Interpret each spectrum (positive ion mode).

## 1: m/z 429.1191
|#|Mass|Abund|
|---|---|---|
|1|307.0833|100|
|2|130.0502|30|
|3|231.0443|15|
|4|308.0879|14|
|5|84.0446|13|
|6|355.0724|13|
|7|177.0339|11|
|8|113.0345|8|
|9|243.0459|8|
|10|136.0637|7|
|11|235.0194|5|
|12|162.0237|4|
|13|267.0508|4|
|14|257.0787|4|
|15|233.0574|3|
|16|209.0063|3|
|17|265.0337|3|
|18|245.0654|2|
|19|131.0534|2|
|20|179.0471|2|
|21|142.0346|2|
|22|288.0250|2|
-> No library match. Formula: undetermined. Fragments with one fitting formula: 130.0502 C5H8NO3+, 84.0446 C4H6NO+. It comes off at 0.6 min.

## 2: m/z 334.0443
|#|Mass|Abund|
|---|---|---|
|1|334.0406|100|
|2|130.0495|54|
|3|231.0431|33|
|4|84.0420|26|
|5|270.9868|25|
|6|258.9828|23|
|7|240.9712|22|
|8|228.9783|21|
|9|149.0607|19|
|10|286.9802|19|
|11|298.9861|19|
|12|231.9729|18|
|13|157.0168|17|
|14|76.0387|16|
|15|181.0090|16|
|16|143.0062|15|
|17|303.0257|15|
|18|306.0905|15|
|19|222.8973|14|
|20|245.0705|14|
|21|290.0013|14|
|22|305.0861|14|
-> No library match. Formula: undetermined. Fragments with one fitting formula: 130.0495 C5H8NO3+, 76.0387 C2H6NO2+. It comes off at 0.7 min.

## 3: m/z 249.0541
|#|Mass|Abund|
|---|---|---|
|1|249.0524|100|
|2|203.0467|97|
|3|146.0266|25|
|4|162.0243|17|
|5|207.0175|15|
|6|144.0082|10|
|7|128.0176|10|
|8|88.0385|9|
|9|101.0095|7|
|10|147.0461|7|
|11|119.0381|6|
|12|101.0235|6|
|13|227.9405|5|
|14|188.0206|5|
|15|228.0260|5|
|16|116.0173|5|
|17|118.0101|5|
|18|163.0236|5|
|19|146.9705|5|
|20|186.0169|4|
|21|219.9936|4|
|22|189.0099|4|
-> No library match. Formula candidates: C8H13N2O5S+ (score 0.64, explains 63%). Top candidate: [M+H]+ of C8H12N2O5S. Assuming C8H13N2O5S+: assigned ions: 203.0467 C7H11N2O3S+, 147.0461 C6H11O2S+, 146.0266 C5H8NO2S+, 116.0173 C4H6NOS+, 101.0235 C4H5O3+, 88.0385 C3H6NO2+. It comes off at 0.9 min.

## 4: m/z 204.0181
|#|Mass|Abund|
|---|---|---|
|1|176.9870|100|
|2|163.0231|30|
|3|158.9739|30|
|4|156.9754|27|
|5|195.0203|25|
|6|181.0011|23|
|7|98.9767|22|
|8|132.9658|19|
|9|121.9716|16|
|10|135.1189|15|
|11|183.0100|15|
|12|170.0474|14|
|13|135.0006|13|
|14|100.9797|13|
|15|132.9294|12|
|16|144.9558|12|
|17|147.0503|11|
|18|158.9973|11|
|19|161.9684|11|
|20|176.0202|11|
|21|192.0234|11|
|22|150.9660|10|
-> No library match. Formula: undetermined. Losses from the precursor: CH3NO to 158.9973. It comes off at 0.9 min.

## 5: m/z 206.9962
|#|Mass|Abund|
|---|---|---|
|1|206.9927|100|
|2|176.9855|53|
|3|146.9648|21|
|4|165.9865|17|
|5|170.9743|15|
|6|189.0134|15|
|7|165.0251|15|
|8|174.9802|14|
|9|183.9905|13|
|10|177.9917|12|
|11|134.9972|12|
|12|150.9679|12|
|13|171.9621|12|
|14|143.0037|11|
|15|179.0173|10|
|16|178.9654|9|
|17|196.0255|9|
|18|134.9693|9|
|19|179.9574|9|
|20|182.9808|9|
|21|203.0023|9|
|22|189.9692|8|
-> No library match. Formula: undetermined. Losses from the precursor: NH3 to 189.9692, C2H4 to 178.9654, CH2O to 176.9855, 2 H2O to 170.9743. It comes off at 1.4 min.

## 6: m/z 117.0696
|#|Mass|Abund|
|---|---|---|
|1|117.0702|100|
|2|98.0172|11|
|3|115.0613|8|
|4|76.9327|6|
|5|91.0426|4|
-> The ion is C9H9+. A better scan would help confirm this. It comes off at 2.3 min.

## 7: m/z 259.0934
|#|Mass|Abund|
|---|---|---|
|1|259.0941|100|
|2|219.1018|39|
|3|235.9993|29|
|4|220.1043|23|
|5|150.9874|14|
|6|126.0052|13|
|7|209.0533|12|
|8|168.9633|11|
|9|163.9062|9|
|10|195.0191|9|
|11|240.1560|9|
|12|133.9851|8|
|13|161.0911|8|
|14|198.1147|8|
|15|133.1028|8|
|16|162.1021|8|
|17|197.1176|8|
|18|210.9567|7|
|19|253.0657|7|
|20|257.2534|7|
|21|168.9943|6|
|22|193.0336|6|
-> Best ion formula, uncertain: C13H16NaO4+. A better scan would help confirm this. It comes off at 2.3 min.

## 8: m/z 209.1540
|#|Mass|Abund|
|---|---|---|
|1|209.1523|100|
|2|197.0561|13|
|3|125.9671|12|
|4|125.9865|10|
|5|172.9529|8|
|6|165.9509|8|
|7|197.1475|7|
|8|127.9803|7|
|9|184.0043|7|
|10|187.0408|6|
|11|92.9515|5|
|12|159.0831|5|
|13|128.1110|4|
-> Best ion formula, uncertain: C13H21O2+. A better scan would help confirm this. It comes off at 3.3 min.

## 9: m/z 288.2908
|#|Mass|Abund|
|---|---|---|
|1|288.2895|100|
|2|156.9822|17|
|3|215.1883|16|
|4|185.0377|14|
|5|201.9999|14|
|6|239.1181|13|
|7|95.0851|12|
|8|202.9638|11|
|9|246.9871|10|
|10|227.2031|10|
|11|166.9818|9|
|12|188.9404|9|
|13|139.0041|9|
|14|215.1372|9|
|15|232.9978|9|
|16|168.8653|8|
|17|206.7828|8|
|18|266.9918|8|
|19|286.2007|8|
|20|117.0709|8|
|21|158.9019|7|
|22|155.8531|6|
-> Best ion formula, uncertain: C17H38NO2+. A better scan would help confirm this. It comes off at 3.3 min.

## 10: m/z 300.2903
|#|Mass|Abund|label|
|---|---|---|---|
|1|282.2790|100|C18H36NO+ loss of H2O|
|2|283.2876|26||
|3|252.2637|13||
|4|264.2824|12||
|5|201.8781|10||
|6|211.2057|9|C14H27O+ loss of C4H11NO|
|7|147.0704|8||
|8|210.9967|8||
|9|221.0604|8||
|10|93.0674|8||
|11|203.9345|8||
|12|193.9984|7||
|13|225.9090|7||
|14|109.0976|7||
|15|289.1519|7||
|16|166.8628|7||
|17|234.0678|7||
|18|241.0340|7||
|19|276.0281|7||
|20|247.2410|6|C18H31+ loss of 2 H2O + NH3|
|21|295.9154|6||
|22|264.2509|6||
-> Ion C18H38NO2+, likely [M+H]+ of C18H37NO2; structure open. It comes off at 3.8 min.

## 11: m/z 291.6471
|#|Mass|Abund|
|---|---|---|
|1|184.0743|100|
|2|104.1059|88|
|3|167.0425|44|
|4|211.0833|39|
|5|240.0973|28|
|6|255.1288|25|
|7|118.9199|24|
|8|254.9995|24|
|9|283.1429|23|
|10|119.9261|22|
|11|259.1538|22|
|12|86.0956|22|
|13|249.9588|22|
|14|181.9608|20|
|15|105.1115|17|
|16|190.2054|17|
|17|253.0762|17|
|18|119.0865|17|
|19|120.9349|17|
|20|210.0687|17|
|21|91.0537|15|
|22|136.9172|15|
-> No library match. Formula: undetermined. Fragments with one fitting formula: 91.0537 C7H7+, 86.0956 C5H12N+. Often a marker: 91.0537 (benzyl or tropylium); isomers are possible. It comes off at 4.1 min.

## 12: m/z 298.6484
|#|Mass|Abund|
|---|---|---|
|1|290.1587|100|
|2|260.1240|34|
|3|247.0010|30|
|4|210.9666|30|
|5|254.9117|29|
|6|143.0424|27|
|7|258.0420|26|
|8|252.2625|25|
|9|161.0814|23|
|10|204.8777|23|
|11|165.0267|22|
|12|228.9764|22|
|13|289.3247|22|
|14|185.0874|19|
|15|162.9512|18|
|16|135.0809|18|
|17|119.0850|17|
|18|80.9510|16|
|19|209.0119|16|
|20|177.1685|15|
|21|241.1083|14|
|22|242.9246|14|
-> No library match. Formula: undetermined. It comes off at 4.6 min.

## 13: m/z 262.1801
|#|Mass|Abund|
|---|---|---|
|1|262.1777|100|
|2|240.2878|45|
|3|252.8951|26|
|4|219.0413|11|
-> Best ion formula, uncertain: C16H24NO2+. It comes off at 9.9 min.

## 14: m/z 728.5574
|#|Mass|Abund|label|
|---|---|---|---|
|1|184.0753|100|C12H10NO+|
|2|339.2888|29|C21H39O3+|
|3|390.2788|24||
|4|728.5480|18||
|5|587.5480|18||
|6|340.2941|13||
|7|305.2875|10||
|8|725.5425|8||
|9|685.4035|7||
|10|109.1014|7|C8H13+|
|11|506.6543|7||
|12|340.2488|6|C19H34NO4+|
|13|588.5110|6|C34H71NO4P+ loss of C7H8O3|
|14|339.1332|6|C17H24O5P+|
|15|725.0007|5||
|16|86.0994|5||
|17|235.9902|5||
|18|474.9915|5||
|19|684.7433|5||
|20|307.2940|5||
|21|462.3114|5||
|22|647.6106|5||
-> Ion C41H79NO7P+, likely [M+H]+ of C41H78NO7P; structure open. It comes off at 10.3 min.

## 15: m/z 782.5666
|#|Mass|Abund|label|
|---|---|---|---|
|1|782.5672|100|C42H82NNaO8P+ precursor|
|2|184.0739|68||
|3|146.9822|42|C2H5NaO4P+|
|4|599.5006|41||
|5|723.4900|38|C39H73NaO8P+ loss of C3H9N|
|6|756.5078|14||
|7|577.5058|13||
|8|780.5376|12||
|9|780.5755|12||
|10|578.5185|11||
|11|724.4897|10|C38H72NNaO8P+ loss of C4H10|
|12|75.0273|10||
|13|780.4490|9||
|14|393.3179|8||
|15|600.4882|8||
|16|725.4965|8||
|17|217.1655|7||
|18|601.4984|7||
|19|465.7338|7||
|20|384.2012|7||
|21|635.9122|7||
|22|778.9755|6||
-> Best ion formula, uncertain: C42H82NNaO8P+. Class: Glycerophospholipids. It comes off at 10.7 min.

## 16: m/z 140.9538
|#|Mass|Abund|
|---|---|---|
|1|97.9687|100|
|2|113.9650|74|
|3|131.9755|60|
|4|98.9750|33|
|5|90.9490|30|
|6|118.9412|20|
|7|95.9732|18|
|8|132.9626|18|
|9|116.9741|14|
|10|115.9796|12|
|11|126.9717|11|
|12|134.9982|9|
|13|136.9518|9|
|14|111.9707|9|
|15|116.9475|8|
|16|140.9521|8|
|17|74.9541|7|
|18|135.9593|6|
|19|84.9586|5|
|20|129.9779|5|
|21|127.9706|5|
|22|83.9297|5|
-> Likely inorganic or metal-containing ion. It comes off at 15.0 min.

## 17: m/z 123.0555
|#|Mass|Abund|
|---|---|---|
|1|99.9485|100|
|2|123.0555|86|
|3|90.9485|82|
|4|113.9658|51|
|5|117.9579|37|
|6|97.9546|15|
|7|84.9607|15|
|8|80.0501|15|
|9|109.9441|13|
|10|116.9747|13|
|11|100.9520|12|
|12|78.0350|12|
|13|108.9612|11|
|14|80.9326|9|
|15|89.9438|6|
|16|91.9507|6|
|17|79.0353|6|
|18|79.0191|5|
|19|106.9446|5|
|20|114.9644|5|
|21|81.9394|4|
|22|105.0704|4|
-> Best ion formula, uncertain: C6H7N2O+. A better scan would help confirm this. Much of the strong signal is not assigned to this ion. It comes off at 15.0 min.

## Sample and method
Organism: Mus musculus
Acquired on: maXis
Project: CalTech murine model autism study
